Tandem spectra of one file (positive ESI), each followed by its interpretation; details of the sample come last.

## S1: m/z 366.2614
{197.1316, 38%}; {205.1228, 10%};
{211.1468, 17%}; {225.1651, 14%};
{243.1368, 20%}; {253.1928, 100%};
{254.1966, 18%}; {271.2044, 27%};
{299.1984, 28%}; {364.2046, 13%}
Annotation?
The ion is C21H36NO4+. A better scan would help confirm this. Retention time: 6.4 min.

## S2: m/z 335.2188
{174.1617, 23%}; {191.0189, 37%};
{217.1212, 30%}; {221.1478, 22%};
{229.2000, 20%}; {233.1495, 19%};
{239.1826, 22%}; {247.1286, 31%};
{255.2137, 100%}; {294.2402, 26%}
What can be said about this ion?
Ion formula probably C18H32NaO4+. A better scan would help confirm this. Some main peaks are unassigned, so the spectrum may be mixed. Retention time: 6.7 min.

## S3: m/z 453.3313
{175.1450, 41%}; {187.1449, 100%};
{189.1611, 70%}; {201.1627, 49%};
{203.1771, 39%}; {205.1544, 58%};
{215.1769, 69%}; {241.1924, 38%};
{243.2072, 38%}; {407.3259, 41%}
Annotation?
Ion formula probably C25H45N2O5+. Retention time: 5.5 min.

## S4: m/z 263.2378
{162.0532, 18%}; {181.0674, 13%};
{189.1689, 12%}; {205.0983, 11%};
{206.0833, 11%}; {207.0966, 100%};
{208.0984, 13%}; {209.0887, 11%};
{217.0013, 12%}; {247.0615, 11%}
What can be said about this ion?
Ion formula probably C18H31O+. May be an in-source fragment. Retention time: 6.9 min.

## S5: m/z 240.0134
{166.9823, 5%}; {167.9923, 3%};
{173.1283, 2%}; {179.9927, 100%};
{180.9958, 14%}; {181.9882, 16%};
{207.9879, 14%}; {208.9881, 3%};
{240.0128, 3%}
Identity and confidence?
Losses from the precursor: CH4O to 207.9879, C2H4O2 to 179.9927. Tentative formulas, best first: C9H6NO7+ (50% of fragment height). If right, neutral C9H5NO7, [M+H]+. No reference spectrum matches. Retention time: 5.3 min.

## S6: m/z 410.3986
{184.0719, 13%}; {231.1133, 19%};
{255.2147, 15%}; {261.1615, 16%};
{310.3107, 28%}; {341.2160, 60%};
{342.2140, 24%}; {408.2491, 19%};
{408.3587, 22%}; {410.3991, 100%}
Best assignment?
Ion formula probably C26H52NO2+. Some main peaks are unassigned, so the spectrum may be mixed. Retention time: 7.7 min.

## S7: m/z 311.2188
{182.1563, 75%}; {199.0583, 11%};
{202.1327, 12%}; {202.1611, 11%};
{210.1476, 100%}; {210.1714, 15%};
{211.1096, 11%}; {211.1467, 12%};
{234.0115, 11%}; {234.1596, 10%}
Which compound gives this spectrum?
Ion formula probably C21H28NO+. The selected precursor is its M+1 isotope peak. Retention time: 4.8 min.

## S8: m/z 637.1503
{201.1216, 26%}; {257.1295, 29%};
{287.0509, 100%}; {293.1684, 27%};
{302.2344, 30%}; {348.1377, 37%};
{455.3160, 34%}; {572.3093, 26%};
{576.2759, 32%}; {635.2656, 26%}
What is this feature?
Ion formula probably C27H29N2O16+. Retention time: 4.5 min.

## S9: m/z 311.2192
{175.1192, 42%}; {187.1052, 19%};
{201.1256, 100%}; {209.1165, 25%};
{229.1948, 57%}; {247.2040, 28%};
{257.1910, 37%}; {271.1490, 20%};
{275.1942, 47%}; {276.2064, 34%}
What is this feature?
Losses from the precursor: CH2O2 + H2O to 247.2040. No confident formula. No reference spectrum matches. Retention time: 5.6 min.

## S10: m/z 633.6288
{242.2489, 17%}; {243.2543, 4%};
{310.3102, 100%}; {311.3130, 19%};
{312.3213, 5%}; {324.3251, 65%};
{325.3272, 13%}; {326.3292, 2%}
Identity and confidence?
Tentative formulas, best first: C41H81N2O2+ (55% of fragment height). If right, neutral C41H80N2O2, [M+H]+. Assuming C41H81N2O2+: peaks explained: 324.3251 C21H42NO+, 310.3102 C20H40NO+. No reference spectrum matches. Retention time: 8.8 min.

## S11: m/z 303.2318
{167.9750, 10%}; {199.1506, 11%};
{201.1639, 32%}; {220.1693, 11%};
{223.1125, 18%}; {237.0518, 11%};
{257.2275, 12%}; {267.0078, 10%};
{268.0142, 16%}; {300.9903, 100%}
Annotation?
Ion formula probably C20H31O2+. Some main peaks are unassigned, so the spectrum may be mixed. Retention time: 7.0 min.

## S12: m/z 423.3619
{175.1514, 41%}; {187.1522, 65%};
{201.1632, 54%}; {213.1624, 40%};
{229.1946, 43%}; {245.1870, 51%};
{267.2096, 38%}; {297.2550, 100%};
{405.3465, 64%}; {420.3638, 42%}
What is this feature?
Ion formula probably C30H47O+. Some main peaks are unassigned, so the spectrum may be mixed. Retention time: 7.9 min.

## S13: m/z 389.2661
{206.1060, 7%}; {227.1730, 6%};
{260.0271, 8%}; {261.0172, 18%};
{262.0225, 17%}; {309.3186, 12%};
{329.2450, 90%} (C20H34NaO2+); {330.2509, 15%};
{387.1603, 12%}; {389.2663, 100%} (precursor)
What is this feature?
Ion formula probably C22H38NaO4+. Retention time: 8.3 min.

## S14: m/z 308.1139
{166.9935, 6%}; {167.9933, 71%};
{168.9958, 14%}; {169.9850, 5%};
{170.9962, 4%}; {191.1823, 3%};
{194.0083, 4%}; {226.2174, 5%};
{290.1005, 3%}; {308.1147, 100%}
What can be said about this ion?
Tentative formulas, best first: C15H18NO6+ (47% of fragment height). If right, neutral C15H17NO6, [M+H]+. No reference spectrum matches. Retention time: 8.0 min.

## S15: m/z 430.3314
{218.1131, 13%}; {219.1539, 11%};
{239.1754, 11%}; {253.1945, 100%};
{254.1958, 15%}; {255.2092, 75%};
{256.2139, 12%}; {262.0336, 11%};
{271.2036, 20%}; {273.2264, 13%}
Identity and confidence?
The ion is C27H44NO3+. Retention time: 7.4 min.

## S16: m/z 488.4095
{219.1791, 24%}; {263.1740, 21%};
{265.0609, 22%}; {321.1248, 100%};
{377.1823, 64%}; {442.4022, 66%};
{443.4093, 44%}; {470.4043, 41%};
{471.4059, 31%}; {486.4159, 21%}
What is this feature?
Ion formula probably C31H54NO3+. Some main peaks are unassigned, so the spectrum may be mixed. Retention time: 8.8 min.

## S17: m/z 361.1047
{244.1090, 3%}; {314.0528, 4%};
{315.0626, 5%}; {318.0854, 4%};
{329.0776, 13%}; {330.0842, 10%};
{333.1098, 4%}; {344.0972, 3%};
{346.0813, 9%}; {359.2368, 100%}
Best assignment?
Ion formula probably C20H18NaO5+. Some main peaks are unassigned, so the spectrum may be mixed. Retention time: 6.0 min.

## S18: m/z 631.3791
{189.1621, 4%}; {217.1568, 2%};
{235.1670, 4%} (C13H24NaO2+); {405.3105, 4%} (C27H42NaO+);
{423.3233, 12%}; {424.3285, 4%};
{451.3144, 4%}; {469.3272, 100%} (C28H46NaO4+);
{470.3315, 34%}; {471.3313, 6%}
What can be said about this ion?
Ion formula probably C34H56NaO9+. A better scan would help confirm this. Retention time: 5.7 min.

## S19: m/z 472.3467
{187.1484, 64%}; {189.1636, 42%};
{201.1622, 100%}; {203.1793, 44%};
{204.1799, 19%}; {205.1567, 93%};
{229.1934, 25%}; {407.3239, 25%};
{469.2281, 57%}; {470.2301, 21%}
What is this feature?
No confident formula. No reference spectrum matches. Retention time: 5.9 min.

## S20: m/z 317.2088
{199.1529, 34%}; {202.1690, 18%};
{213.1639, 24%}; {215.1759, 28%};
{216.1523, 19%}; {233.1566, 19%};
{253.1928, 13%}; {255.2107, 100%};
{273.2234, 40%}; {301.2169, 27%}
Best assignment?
Losses from the precursor: CH2O2 + H2O to 253.1928. No confident formula. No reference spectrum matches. Retention time: 6.8 min.

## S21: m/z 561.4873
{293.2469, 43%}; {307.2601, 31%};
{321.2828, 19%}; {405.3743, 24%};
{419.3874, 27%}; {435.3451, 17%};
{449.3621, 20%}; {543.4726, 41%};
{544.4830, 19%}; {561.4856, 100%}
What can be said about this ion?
Ion formula probably C36H65O4+. A better scan would help confirm this. Retention time: 6.9 min.

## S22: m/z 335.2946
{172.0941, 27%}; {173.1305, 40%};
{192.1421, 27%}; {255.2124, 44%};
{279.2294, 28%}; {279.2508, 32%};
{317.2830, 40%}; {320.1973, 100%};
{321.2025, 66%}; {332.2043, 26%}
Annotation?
Ion formula probably C22H39O2+. Some main peaks are unassigned, so the spectrum may be mixed. Retention time: 8.5 min.

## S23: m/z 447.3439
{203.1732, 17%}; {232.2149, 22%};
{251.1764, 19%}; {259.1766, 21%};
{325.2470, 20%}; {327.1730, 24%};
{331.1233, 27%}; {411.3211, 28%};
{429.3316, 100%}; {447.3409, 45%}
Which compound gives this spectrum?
Tentative formulas, best first: C23H47N2O6+ (53% of fragment height). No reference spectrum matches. Retention time: 5.8 min.

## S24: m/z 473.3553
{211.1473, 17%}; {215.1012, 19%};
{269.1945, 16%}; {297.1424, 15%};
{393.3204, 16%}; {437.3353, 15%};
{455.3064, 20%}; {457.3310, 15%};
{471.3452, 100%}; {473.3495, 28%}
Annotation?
Losses from the precursor: 2 H2O to 437.3353. No confident formula. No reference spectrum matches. Retention time: 6.4 min.

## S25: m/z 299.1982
{171.1169, 5%} (C13H15+); {185.1324, 8%} (C14H17+);
{197.1317, 13%} (C15H17+); {211.1527, 5%};
{238.1675, 8%}; {253.1936, 14%};
{254.1983, 9%}; {284.1732, 25%} (C17H25NaO2+•);
{285.1786, 7%}; {299.1985, 100%} (precursor)
What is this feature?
Ion formula probably C18H28NaO2+. Retention time: 5.5 min.

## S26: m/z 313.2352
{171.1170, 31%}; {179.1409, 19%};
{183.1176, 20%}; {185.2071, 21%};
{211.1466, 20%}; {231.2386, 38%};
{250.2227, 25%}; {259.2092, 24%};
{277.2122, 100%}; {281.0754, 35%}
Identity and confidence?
No confident formula. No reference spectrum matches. Retention time: 5.9 min.

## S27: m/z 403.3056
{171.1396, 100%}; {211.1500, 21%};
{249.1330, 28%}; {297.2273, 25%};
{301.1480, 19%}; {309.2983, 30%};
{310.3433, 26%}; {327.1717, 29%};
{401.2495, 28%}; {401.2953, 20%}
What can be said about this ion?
Ion formula probably C22H43O6+. A better scan would help confirm this. Some main peaks are unassigned, so the spectrum may be mixed. Retention time: 8.3 min.

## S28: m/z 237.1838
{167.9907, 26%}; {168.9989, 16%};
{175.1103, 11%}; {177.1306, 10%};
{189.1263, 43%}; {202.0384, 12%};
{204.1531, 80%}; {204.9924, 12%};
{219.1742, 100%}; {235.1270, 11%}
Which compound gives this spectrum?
Ion formula probably C15H25O2+. Some main peaks are unassigned, so the spectrum may be mixed. Retention time: 4.4 min.

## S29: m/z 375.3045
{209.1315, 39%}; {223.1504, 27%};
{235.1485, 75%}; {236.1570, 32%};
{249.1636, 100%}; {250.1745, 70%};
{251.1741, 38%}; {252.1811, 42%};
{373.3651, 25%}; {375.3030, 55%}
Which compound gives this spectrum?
Ion formula probably C28H39+. This ion alone may not settle the call. Some main peaks are unassigned, so the spectrum may be mixed. Retention time: 8.2 min.

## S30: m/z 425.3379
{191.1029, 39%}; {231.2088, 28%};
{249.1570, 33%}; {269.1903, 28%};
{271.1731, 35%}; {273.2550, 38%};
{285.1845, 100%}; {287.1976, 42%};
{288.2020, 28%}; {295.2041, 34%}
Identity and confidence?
Tentative formulas, best first: C24H45N2O4+ (29% of fragment height). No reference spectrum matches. Retention time: 6.1 min.

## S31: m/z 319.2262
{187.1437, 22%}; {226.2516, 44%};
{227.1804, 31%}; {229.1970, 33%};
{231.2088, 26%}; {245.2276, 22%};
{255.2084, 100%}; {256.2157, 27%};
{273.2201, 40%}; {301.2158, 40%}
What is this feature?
C20H31O3+; most likely C20H30O3 as [M+H]+. No structure assigned. Retention time: 7.1 min.

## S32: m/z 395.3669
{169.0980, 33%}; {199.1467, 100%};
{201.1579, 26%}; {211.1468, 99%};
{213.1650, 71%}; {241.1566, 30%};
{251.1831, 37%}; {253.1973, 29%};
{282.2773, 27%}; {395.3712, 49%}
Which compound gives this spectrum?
Ion formula probably C29H47+. A better scan would help confirm this. Some main peaks are unassigned, so the spectrum may be mixed. Retention time: 7.8 min.

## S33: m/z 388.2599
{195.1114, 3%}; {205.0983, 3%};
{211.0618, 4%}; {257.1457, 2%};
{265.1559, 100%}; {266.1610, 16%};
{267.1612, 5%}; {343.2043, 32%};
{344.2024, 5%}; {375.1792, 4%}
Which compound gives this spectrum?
Tentative formulas, best first: C20H39NO4P+ (51% of fragment height). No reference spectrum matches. Retention time: 6.0 min.

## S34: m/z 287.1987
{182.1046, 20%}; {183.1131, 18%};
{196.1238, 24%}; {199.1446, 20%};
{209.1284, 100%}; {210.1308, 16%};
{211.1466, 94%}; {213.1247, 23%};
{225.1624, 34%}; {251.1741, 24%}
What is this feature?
Ion formula probably C19H27O2+. A better scan would help confirm this. Some main peaks are unassigned, so the spectrum may be mixed. Retention time: 6.4 min.

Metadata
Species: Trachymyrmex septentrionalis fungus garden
Instrument: maXis
Sample: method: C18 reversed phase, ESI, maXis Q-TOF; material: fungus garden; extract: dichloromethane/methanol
Title: NSF T septentrionalis Fungus Gardens Extracts 01
